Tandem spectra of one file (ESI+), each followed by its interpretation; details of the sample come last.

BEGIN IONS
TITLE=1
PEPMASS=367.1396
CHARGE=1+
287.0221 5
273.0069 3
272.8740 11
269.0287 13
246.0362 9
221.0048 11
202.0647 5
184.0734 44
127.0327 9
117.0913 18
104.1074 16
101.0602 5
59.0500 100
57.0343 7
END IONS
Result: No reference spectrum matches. No confident formula. Fragments with one fitting formula: 117.0913 C6H13O2+, 104.1074 C5H14NO+, 101.0602 C5H9O2+. It comes off at 240 s.

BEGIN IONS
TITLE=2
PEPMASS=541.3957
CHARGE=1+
520.0927 2
361.8716 2
326.9107 2
288.8679 2
263.1650 2
184.0722 5
180.0696 2
117.0914 21 C6H13O2+
115.0756 4
104.1075 2
101.0601 19 C5H9O2+
99.0443 2
59.0500 100 C3H7O+
57.0344 4 C3H5O+
END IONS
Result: [M+H]+ of C27H56O10, probably PPG (9), CC(O)COC(C)COC(C)COC(C)COC(C)COC(C)COC(C)COC(C)COC(C)CO. Class: Organooxygen compounds. It comes off at 256 s.
Chance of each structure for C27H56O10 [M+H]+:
- PPG (9), CC(O)COC(C)COC(C)COC(C)COC(C)COC(C)COC(C)COC(C)COC(C)CO: 0.71
- none of these: 0.29

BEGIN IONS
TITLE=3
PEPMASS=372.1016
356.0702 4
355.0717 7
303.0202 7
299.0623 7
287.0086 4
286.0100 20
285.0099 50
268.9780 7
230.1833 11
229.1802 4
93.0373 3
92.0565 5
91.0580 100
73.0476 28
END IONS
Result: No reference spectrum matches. Ranked ion formulas (unconfirmed): C18H18N3O4S+, score 0.79. The first would be C18H17N3O4S as [M+H]+. Assuming C18H18N3O4S+: main product ions: 356.0702 C17H14N3O4S+, 91.0580 C4H11S+. It comes off at 275 s.

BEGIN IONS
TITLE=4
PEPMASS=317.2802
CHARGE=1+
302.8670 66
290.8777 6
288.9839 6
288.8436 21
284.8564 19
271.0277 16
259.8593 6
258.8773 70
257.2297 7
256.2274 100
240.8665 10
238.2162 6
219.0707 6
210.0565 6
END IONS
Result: Ion formula probably C17H37N2O3+. Some main peaks are unassigned, so the spectrum may be mixed. It comes off at 281 s.

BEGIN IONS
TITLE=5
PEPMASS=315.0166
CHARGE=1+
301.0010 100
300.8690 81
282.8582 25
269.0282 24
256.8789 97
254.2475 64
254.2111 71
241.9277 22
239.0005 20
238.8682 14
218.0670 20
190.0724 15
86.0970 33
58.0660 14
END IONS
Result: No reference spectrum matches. No confident formula. Fragments with one fitting formula: 86.0970 C5H12N+. It comes off at 284 s.

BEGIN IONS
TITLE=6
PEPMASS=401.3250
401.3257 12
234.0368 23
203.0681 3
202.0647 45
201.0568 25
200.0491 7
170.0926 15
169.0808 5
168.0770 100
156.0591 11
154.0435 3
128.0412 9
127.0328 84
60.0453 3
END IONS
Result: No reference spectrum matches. No confident formula. Fragments with one fitting formula: 170.0926 C7H12N3O2+, 168.0770 C7H10N3O2+. It comes off at 301 s.

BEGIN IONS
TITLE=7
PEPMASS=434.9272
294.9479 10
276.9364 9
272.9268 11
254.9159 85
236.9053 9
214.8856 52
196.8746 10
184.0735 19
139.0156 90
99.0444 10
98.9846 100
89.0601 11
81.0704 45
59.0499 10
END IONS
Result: Reads as inorganic or metal-containing ion. It comes off at 317 s.

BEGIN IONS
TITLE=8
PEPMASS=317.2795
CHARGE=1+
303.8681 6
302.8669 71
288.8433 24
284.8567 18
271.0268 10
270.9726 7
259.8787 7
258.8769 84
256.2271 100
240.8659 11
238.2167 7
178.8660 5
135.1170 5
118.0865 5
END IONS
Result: Ion formula probably C17H37N2O3+. Some main peaks are unassigned, so the spectrum may be mixed. It comes off at 335 s.

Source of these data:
Species: Bathymodiolus childressi
Mass spectrometer: Q Exactive
Preparation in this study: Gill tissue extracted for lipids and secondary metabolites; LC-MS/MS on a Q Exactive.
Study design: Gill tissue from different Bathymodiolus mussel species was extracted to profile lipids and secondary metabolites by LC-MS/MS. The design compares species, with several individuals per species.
Material: gill tissue
Dataset: Bathymodiolus comp
